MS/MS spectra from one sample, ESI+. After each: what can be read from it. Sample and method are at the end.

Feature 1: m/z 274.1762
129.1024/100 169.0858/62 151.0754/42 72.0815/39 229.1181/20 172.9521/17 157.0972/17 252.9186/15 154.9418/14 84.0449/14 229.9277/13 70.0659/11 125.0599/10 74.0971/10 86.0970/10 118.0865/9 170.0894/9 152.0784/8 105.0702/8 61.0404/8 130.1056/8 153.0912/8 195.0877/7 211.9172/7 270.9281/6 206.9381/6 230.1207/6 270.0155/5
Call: Likely formula C12H23N3O4 ([M+H]+, ion C12H24N3O4+). This scan alone may not settle the call. RT = 0.8 min.
Possible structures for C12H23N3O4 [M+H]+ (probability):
Gly-Val-Val, CC(C)C(NC(=O)C(NC(=O)CN)C(C)C)C(=O)O, p=0.37
Val-Gly-Val, CC(C)C(N)C(=O)NCC(=O)NC(C(=O)O)C(C)C, p=0.04
something else, p=0.59
Peak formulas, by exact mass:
229.1181 C10H17N2O4+ (C2H7N lost)
169.0858 C9H13O3+ (C3H11N3O lost)
157.0972 C7H13N2O2+ (C5H11NO2 lost)
153.0912 C9H13O2+ (C3H11N3O2 lost)
151.0754 C9H11O2+ (C3H13N3O2 lost)
129.1024 C6H13N2O+ (C6H11NO3 lost)
125.0599 C7H9O2+ (C5H15N3O2 lost)
118.0865 C5H12NO2+ (C7H12N2O2 lost)
105.0702 C8H9+ (C4H15N3O4 lost)
86.0970 C5H12N+ (C7H12N2O4 lost)
84.0449 C4H6NO+ (C8H18N2O3 lost)
74.0971 C4H12N+
72.0815 C4H10N+
70.0659 C4H8N+

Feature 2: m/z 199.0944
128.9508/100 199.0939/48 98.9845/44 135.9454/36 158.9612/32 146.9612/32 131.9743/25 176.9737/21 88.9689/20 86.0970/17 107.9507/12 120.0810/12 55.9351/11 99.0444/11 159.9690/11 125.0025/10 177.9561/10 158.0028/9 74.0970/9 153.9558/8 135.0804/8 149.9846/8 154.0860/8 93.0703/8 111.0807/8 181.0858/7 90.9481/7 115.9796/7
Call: Fragments with one fitting formula: 154.0860 C8H12NO2+, 120.0810 C8H10N+. RT = 0.7 min

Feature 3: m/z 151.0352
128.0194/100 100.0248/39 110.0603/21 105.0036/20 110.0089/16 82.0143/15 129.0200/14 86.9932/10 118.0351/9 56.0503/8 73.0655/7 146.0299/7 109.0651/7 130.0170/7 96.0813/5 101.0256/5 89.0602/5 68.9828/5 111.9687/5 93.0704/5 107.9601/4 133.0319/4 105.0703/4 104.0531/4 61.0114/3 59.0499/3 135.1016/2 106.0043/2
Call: Probably not a sample metabolite as such: magnesium adduct ion, MgC5H7N2O2+. RT = 0.9 min

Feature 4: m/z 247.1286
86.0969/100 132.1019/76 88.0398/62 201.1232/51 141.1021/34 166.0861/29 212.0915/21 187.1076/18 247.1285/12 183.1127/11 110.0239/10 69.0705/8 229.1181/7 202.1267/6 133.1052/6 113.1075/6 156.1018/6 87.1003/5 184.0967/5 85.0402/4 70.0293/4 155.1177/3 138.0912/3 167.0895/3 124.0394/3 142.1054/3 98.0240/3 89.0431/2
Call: Likely formula C10H18N2O5 ([M+H]+, ion C10H19N2O5+). RT = 0.7 min.
Possible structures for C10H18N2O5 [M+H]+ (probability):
Asp-Ile, CCC(C)C(NC(=O)C(N)CC(=O)O)C(=O)O, p=0.23
aspartylleucine, CC(C)CC(NC(=O)C(N)CC(=O)O)C(=O)O, p=0.15
something else, p=0.62
Peak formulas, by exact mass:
247.1285 C10H19N2O5+ precursor
229.1181 C10H17N2O4+ (H2O lost)
212.0915 C10H14NO4+ (H2O + NH3 lost)
201.1232 C9H17N2O3+ (CH2O2 lost)
187.1076 C8H15N2O3+ (C2H4O2 lost)
184.0967 C9H14NO3+ (CH5NO2 lost)
183.1127 C9H15N2O2+ (CH2O2 + H2O lost)
166.0861 C9H12NO2+ (CH7NO3 lost)
156.1018 C8H14NO2+ (C2H5NO3 lost)
141.1021 C7H13N2O+ (C3H6O4 lost)
132.1019 C6H14NO2+ (C4H5NO3 lost)
113.1075 C6H13N2+ (C4H6O5 lost)
110.0239 C5H4NO2+ (C5H15NO3 lost)
88.0398 C3H6NO2+ (C7H13NO3 lost)
86.0969 C5H12N+ (C5H7NO5 lost)
69.0705 C5H9+ (C5H10N2O5 lost)

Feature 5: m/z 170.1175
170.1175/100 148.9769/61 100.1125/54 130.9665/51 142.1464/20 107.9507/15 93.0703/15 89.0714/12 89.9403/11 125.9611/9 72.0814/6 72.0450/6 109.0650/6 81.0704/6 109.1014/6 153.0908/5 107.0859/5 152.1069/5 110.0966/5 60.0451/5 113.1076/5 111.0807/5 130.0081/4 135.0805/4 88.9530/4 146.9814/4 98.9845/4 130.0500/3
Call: Tentative composition C9H16NO2+. Much of the strong signal is not assigned to this ion. RT = 0.8 min

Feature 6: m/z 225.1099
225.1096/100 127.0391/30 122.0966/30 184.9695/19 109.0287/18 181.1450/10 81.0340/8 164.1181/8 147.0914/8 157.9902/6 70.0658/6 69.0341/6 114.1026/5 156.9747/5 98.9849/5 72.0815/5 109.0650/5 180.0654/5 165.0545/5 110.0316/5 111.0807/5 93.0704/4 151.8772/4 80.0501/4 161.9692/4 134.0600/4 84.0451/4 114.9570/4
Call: Fragments with one fitting formula: 164.1181 C9H14N3+, 122.0966 C8H12N+, 114.1026 C5H12N3+, 111.0807 C7H11O+. RT = 0.8 min

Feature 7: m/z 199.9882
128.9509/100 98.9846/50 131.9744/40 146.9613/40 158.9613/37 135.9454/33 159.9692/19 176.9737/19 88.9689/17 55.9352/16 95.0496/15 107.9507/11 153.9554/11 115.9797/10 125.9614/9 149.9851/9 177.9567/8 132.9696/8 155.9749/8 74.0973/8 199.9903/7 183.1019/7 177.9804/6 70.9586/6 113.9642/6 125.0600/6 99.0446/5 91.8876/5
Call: Reads as inorganic or metal-containing ion. RT = 0.8 min

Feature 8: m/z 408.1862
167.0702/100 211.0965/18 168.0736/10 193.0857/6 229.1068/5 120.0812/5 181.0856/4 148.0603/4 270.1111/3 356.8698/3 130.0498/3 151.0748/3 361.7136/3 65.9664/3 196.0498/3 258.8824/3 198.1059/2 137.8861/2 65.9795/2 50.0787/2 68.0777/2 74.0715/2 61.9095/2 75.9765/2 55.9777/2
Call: [M+NH4]+ of C17H26O10; a weak lead is COc1cc(CC(O)CO)cc(OC)c1OC1OC(CO)C(O)C(O)C1O or something close to it. RT = 0.8 min.
Possible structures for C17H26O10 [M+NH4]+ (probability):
COc1cc(CC(O)CO)cc(OC)c1OC1OC(CO)C(O)C(O)C1O, p=0.51
Todatriol glucoside, COc1cc(CC(O)COC2OC(CO)C(O)C(O)C2O)cc(O)c1OC, p=0.10
COc1cc(CC(O)COC2OC(CO)C(O)C(O)C2O)cc(OC)c1O, p=0.06
something else, p=0.33
Peak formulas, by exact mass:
229.1068 C11H17O5+ (C6H13NO5 lost)
211.0965 C11H15O4+ (C6H15NO6 lost)
193.0857 C11H13O3+
181.0856 C10H13O3+
167.0702 C9H11O3+

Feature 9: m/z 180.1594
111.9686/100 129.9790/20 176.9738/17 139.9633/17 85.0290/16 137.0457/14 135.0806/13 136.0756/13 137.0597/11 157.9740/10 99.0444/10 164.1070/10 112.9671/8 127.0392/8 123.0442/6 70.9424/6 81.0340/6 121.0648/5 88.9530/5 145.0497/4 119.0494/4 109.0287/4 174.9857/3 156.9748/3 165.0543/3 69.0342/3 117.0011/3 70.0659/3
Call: Reads as inorganic or metal-containing ion. This scan alone may not settle the call. RT = 0.7 min

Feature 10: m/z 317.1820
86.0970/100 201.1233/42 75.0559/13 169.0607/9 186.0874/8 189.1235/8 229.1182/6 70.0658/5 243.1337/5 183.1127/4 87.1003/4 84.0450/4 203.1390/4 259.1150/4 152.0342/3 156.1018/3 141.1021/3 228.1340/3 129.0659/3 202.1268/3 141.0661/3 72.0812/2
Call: Likely formula C13H24N4O5 ([M+H]+, ion C13H25N4O5+). RT = 0.7 min.
Peak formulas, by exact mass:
243.1337 C11H19N2O4+ (C2H6N2O lost)
229.1182 C10H17N2O4+ (C3H8N2O lost)
201.1233 C9H17N2O3+ (C4H8N2O2 lost)
189.1235 C8H17N2O3+ (C5H8N2O2 lost)
186.0874 C7H12N3O3+ (C6H13NO2 lost)
183.1127 C9H15N2O2+ (C4H10N2O3 lost)
169.0607 C7H9N2O3+ (C6H16N2O2 lost)
86.0970 C5H12N+
84.0450 C4H6NO+
75.0559 C2H7N2O+
70.0658 C4H8N+

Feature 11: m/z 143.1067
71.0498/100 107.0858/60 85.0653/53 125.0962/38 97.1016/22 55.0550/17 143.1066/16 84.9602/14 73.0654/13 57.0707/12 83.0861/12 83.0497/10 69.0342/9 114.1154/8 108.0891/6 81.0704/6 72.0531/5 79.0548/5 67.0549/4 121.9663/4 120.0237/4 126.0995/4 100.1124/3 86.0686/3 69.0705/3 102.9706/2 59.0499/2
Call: Likely formula C8H14O2 ([M+H]+, ion C8H15O2+). RT = 0.9 min.
Peak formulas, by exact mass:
143.1066 C8H15O2+ precursor
125.0962 C8H13O+ (H2O lost)
107.0858 C8H11+ (2 H2O lost)
97.1016 C7H13+ (CH2O2 lost)
85.0653 C5H9O+ (C3H6O lost)
83.0861 C6H11+ (C2H4O2 lost)
83.0497 C5H7O+ (C3H8O lost)
81.0704 C6H9+ (C2H6O2 lost)
79.0548 C6H7+ (C2H8O2 lost)
73.0654 C4H9O+ (C4H6O lost)
71.0498 C4H7O+ (C4H8O lost)
69.0342 C4H5O+ (C4H10O lost)
67.0549 C5H7+ (C3H8O2 lost)
57.0707 C4H9+ (C4H6O2 lost)
55.0550 C4H7+ (C4H8O2 lost)

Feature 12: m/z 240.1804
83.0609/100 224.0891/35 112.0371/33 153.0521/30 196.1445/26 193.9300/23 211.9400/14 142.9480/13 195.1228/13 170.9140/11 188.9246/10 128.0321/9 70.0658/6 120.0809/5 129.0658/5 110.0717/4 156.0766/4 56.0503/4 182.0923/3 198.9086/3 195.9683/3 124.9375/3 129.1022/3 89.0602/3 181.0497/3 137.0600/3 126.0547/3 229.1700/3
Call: Ion formula C10H26NO5+; adduct and structure open. This scan alone may not settle the call. Much of the strong signal is not assigned to this ion. RT = 0.6 min

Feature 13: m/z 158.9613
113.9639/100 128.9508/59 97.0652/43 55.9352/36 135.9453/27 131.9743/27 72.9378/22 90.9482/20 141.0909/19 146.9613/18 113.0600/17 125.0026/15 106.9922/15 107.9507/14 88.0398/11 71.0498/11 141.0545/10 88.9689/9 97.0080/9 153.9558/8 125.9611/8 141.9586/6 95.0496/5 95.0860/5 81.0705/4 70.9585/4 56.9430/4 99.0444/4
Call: Reads as inorganic or metal-containing ion. RT = 0.7 min

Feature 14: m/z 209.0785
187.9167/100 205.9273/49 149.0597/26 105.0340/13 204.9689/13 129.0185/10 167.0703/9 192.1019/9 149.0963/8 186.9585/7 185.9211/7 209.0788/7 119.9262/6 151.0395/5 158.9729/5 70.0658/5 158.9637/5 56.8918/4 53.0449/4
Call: Tentative composition C9H14NaO4+. Another ion of the same compound would help confirm this. Much of the strong signal is not assigned to this ion. RT = 0.9 min

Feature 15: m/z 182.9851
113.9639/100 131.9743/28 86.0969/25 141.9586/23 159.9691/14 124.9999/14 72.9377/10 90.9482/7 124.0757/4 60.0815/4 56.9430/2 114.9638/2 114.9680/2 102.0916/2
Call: Reads as inorganic or metal-containing ion. RT = 0.6 min

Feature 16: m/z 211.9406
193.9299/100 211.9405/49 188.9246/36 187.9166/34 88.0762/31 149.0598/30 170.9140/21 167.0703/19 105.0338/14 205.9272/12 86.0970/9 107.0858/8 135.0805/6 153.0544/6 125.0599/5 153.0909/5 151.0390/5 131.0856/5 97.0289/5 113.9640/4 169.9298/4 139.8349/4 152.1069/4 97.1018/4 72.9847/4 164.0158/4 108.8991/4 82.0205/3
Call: Reads as inorganic or metal-containing ion. RT = 0.9 min

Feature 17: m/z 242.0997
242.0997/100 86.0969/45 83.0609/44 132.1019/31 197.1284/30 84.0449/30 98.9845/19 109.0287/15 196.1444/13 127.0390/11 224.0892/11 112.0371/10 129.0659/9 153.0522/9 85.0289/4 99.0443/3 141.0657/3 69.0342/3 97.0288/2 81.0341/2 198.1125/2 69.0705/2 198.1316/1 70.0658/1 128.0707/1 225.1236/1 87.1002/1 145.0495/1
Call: [M+Na]+ of C9H17NO5, probably pantothenic acid, CC(C)(CO)C(O)C(=O)NCCC(=O)O. RT = 0.6 min.
Possible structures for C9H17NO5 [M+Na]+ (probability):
pantothenic acid, CC(C)(CO)C(O)C(=O)NCCC(=O)O, p=0.72
something else, p=0.28
Peak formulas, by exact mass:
242.0997 C9H17NNaO5+ precursor
224.0892 C9H15NNaO4+ (H2O lost)
153.0522 C6H10NaO3+ (C3H7NO2 lost)
132.1019 C6H14NO2+ (C3H3NaO3 lost)
127.0390 C6H7O3+ (C3H10NNaO2 lost)
112.0371 C3H7NNaO2+ (C6H10O3 lost)
109.0287 C6H5O2+ (C3H12NNaO3 lost)
99.0443 C5H7O2+ (C4H10NNaO3 lost)
97.0288 C5H5O2+ (C4H12NNaO3 lost)
86.0969 C5H12N+ (C4H5NaO5 lost)
85.0289 C4H5O2+ (C5H12NNaO3 lost)
84.0449 C4H6NO+ (C5H11NaO4 lost)
81.0341 C5H5O+ (C4H12NNaO4 lost)
69.0342 C4H5O+ (C5H12NNaO4 lost)

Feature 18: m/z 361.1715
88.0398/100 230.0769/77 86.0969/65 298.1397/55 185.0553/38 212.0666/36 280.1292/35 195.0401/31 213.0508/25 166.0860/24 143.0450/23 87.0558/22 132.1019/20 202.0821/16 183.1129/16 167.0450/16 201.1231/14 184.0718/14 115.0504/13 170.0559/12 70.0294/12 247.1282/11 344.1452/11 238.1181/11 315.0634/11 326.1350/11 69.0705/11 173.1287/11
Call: [M+H]+ of C14H24N4O7; a weak lead is Asp-Asn-Ile, CCC(C)C(NC(=O)C(CC(N)=O)NC(=O)C(N)CC(=O)O)C(=O)O or something close to it. RT = 0.7 min.
Possible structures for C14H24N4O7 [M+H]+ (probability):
Asp-Asn-Ile, CCC(C)C(NC(=O)C(CC(N)=O)NC(=O)C(N)CC(=O)O)C(=O)O, p=0.41
Asn-Asp-Ile, CCC(C)C(NC(=O)C(CC(=O)O)NC(=O)C(N)CC(N)=O)C(=O)O, p=0.03
Asp-Asn-Leu, CC(C)CC(NC(=O)C(CC(N)=O)NC(=O)C(N)CC(=O)O)C(=O)O, p=0.03
something else, p=0.53
Peak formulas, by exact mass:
344.1452 C14H22N3O7+ (NH3 lost)
326.1350 C14H20N3O6+ (H2O + NH3 lost)
298.1397 C13H20N3O5+ (CH5NO2 lost)
280.1292 C13H18N3O4+ (CH7NO3 lost)
247.1282 C10H19N2O5+ (C4H6N2O2 lost)
238.1181 C11H16N3O3+ (C3H9NO4 lost)
230.0769 C8H12N3O5+ (C6H13NO2 lost)
213.0508 C8H9N2O5+ (C6H16N2O2 lost)
212.0666 C8H10N3O4+ (C6H15NO3 lost)
202.0821 C7H12N3O4+ (C7H13NO3 lost)
201.1231 C9H17N2O3+ (C5H8N2O4 lost)
195.0401 C8H7N2O4+ (C6H18N2O3 lost)
185.0553 C7H9N2O4+ (C7H16N2O3 lost)
184.0718 C7H10N3O3+ (C7H15NO4 lost)
183.1129 C9H15N2O2+ (C5H10N2O5 lost)
173.1287 C8H17N2O2+ (C6H8N2O5 lost)
170.0559 C6H8N3O3+ (C8H17NO4 lost)
167.0450 C7H7N2O3+ (C7H18N2O4 lost)
166.0860 C9H12NO2+ (C5H13N3O5 lost)
143.0450 C5H7N2O3+
132.1019 C6H14NO2+
115.0504 C4H7N2O2+
88.0398 C3H6NO2+
87.0558 C3H7N2O+
86.0969 C5H12N+
70.0294 C3H4NO+
69.0705 C5H9+

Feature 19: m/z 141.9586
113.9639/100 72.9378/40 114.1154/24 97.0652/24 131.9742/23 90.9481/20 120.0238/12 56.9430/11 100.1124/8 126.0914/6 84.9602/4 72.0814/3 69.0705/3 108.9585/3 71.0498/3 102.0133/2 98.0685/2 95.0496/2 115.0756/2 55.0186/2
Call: Reads as inorganic or metal-containing ion. RT = 0.7 min

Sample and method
Organism or sample type: Homo sapiens
MS platform: Q Exactive
Study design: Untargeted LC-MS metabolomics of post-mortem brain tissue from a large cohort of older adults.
Material: brain tissue
Title: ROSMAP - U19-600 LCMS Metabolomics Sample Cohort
